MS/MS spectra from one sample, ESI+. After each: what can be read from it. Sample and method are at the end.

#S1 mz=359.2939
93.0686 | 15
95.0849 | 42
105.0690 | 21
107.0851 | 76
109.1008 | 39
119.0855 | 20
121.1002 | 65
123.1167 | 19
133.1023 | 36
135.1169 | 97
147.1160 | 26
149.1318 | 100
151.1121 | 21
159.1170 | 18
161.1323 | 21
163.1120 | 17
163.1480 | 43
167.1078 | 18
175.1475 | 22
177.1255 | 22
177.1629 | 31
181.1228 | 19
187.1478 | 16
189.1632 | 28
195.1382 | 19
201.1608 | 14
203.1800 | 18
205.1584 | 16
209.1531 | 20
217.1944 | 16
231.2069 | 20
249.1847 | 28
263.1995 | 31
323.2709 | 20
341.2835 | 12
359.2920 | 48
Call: [M+H-H2O]+ of C24H40O3; a weak lead is Lithocholic acid, CC(CCC(=O)O)C1CCC2C3CCC4CC(O)CCC4(C)C3CCC12C or something close to it. Class: Steroids and steroid derivatives. (p = 0.54). Observed at 434 s.
Possible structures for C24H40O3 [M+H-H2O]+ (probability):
  Lithocholic acid, CC(CCC(=O)O)C1CCC2C3CCC4CC(O)CCC4(C)C3CCC12C 39%
  CC(CCC(=O)O)C1CCC2C3CCC4CCCC(O)C4(C)C3CCC12C 4%
  CC(CCC1CCC2C3CCC4CC(O)CCC4(C)C3CCC12C)C(=O)O 3%
  none of these 54%
Peaks:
  m/z 359.2920 precursor
  m/z 341.2835 C24H37O+ (H2O lost)
  m/z 263.1995 C17H27O2+ (C7H12 lost)
  m/z 249.1847 C16H25O2+
  m/z 217.1944 C16H25+
  m/z 209.1531 C13H21O2+
  m/z 205.1584 C14H21O+
  m/z 195.1382 C12H19O2+
  m/z 189.1632 C14H21+
  m/z 187.1478 C14H19+
  m/z 177.1629 C13H21+
  m/z 175.1475 C13H19+
  m/z 163.1480 C12H19+
  m/z 163.1120 C11H15O+
  m/z 161.1323 C12H17+
  m/z 159.1170 C12H15+
  m/z 151.1121 C10H15O+
  m/z 149.1318 C11H17+
  m/z 147.1160 C11H15+
  m/z 135.1169 C10H15+
  m/z 123.1167 C9H15+
  m/z 121.1002 C9H13+
  m/z 119.0855 C9H11+
  m/z 109.1008 C8H13+
  m/z 107.0851 C8H11+
  m/z 105.0690 C8H9+
  m/z 95.0849 C7H11+
  m/z 93.0686 C7H9+

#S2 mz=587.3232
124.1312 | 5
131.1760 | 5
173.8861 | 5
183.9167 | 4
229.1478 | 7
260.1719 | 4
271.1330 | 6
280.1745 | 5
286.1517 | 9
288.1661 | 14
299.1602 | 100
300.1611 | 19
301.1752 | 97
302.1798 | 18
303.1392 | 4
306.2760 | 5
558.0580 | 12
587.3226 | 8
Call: Tentative composition C34H43N4O5+. A better scan would help confirm this. Observed at 707 s.

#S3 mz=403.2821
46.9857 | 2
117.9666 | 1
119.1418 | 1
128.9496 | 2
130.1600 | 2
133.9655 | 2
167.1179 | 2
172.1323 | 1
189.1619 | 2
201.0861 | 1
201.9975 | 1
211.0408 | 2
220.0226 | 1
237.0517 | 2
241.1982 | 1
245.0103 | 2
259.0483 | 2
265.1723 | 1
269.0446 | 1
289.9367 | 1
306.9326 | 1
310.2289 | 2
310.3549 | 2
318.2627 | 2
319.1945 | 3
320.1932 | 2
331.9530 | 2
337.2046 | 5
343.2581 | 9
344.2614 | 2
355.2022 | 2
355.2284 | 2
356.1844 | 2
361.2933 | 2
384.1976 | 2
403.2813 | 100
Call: Fragments with one fitting formula: 172.1323 C9H18NO2+, 167.1179 C9H15N2O+. Observed at 576 s.

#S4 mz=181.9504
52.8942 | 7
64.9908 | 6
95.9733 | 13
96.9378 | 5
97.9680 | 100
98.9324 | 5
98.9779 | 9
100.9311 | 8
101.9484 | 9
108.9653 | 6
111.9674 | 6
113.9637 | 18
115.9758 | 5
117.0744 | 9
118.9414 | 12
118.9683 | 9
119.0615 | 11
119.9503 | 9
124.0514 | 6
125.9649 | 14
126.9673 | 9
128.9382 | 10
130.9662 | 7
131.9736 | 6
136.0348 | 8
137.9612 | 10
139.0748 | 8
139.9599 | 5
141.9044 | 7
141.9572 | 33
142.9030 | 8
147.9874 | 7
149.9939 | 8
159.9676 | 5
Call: Likely inorganic or metal-containing ion. (p = 0.65). Observed at 1018 s.

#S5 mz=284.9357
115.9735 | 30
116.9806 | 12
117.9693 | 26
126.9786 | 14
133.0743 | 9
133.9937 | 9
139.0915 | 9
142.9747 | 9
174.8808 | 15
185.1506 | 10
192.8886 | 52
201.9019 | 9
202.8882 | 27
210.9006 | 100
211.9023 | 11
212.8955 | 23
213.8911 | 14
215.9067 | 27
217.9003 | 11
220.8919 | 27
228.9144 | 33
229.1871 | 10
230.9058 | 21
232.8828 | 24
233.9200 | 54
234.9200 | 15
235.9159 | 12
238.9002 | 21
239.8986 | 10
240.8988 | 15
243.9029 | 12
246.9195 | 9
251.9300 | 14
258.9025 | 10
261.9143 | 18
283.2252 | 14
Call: Likely inorganic or metal-containing ion. (p = 0.65). Observed at 934 s.

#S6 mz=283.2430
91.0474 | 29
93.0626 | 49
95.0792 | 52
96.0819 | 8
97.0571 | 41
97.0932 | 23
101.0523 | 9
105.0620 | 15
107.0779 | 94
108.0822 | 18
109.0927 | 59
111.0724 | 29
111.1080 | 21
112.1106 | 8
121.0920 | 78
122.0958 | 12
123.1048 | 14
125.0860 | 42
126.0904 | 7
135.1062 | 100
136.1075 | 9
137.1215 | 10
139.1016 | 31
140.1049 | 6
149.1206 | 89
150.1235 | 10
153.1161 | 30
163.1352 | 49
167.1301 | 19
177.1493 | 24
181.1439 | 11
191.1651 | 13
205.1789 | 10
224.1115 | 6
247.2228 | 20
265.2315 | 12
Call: Losses from the precursor: H2O to 265.2315, 2 H2O to 247.2228. Observed at 475 s.

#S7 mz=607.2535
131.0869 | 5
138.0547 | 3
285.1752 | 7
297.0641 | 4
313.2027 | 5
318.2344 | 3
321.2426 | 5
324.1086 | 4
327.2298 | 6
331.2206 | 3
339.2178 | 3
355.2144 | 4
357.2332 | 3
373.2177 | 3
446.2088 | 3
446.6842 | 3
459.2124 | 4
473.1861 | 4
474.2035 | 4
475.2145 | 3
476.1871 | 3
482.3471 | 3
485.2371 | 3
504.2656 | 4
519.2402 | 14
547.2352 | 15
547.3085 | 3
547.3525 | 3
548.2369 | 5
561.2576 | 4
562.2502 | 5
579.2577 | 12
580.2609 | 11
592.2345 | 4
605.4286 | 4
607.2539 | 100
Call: Tentative composition C35H35N4O6+. This spectrum alone may not be enough to confirm it. Observed at 526 s.

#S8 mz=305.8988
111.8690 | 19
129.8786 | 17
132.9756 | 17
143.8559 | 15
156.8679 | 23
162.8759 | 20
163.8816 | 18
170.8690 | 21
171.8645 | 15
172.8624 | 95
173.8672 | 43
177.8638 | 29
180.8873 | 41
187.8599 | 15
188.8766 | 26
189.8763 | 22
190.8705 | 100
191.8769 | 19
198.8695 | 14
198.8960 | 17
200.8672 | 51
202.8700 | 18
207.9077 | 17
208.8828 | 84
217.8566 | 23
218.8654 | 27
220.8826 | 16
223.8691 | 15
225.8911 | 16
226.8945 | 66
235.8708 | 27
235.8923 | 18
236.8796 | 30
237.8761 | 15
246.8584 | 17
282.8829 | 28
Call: Likely inorganic or metal-containing ion. (p = 0.65). Observed at 998 s.

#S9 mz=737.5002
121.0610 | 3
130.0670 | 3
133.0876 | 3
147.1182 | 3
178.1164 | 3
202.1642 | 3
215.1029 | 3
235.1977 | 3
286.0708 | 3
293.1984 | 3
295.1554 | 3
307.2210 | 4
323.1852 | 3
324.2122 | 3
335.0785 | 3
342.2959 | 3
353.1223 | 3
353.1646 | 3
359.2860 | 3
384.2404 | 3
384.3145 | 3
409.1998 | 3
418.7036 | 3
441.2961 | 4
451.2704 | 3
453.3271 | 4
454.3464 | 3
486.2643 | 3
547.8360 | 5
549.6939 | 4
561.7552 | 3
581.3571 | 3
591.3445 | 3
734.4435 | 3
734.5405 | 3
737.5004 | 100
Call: Tentative composition C36H74NaO13+. Another ion of the same compound would help confirm this. Observed at 443 s.

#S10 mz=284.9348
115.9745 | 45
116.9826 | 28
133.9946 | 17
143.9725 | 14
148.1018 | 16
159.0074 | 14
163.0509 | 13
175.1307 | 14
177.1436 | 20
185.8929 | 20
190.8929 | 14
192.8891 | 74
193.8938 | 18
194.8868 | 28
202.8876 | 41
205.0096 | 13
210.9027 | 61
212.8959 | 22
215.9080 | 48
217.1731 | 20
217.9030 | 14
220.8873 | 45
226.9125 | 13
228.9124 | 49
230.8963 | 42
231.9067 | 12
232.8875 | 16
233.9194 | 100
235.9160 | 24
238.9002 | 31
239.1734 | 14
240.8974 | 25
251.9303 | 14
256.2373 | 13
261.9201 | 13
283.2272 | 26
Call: Likely inorganic or metal-containing ion. (p = 0.65). Observed at 955 s.

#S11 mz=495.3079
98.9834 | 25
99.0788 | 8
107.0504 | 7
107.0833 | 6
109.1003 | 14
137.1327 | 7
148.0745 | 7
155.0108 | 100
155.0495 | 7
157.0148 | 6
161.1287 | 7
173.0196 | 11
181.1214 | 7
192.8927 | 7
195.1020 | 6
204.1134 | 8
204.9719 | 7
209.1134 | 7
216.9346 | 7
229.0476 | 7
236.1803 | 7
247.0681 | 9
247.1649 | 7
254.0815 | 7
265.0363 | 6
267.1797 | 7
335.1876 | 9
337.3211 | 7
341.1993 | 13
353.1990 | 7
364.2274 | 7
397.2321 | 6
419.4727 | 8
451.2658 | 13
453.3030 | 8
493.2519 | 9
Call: Tentatively the lipid LPG O-18:2 (C24H47O8P, [M+H]+). A better scan would help confirm this. (p = 0.51). Observed at 443 s.
Peaks:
  m/z 181.1214 C11H17O2+
  m/z 173.0196 C3H10O6P+
  m/z 155.0495 C11H7O+
  m/z 155.0108 C3H8O5P+
  m/z 137.1327 C10H17+
  m/z 109.1003 C8H13+
  m/z 98.9834 H4O4P+

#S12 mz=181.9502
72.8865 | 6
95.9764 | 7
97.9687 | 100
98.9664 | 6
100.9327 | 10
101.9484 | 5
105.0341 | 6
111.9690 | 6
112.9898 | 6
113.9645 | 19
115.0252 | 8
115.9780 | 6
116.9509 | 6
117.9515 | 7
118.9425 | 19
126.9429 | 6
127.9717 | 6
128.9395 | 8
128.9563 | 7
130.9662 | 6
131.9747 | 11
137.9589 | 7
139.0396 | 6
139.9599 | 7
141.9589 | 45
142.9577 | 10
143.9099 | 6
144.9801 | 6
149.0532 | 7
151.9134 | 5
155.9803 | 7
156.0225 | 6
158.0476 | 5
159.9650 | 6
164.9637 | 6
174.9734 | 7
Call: Likely inorganic or metal-containing ion. (p = 0.80). Observed at 994 s.

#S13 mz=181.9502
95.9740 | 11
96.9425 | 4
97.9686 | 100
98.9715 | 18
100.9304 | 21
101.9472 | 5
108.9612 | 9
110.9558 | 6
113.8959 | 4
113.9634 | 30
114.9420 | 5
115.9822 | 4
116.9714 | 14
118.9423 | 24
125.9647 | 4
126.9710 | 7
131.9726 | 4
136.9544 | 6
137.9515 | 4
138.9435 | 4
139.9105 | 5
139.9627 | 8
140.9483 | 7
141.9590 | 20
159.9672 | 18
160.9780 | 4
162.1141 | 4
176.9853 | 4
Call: Likely inorganic or metal-containing ion. (p = 0.80). Observed at 995 s.

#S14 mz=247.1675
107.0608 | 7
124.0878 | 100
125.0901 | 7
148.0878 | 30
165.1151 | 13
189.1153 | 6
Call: Tentative composition C16H23O2+. (p = 0.54). Observed at 972 s.
Peaks:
  m/z 148.0878 C10H12O+•

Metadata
Sample origin: Homo sapiens
Mass spectrometer: maXis
Preparation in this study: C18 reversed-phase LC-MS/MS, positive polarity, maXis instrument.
Sample: method: C18 LC-MS/MS, positive mode, maXis; clinical group: inflammatory bowel disease; material: stool
Study: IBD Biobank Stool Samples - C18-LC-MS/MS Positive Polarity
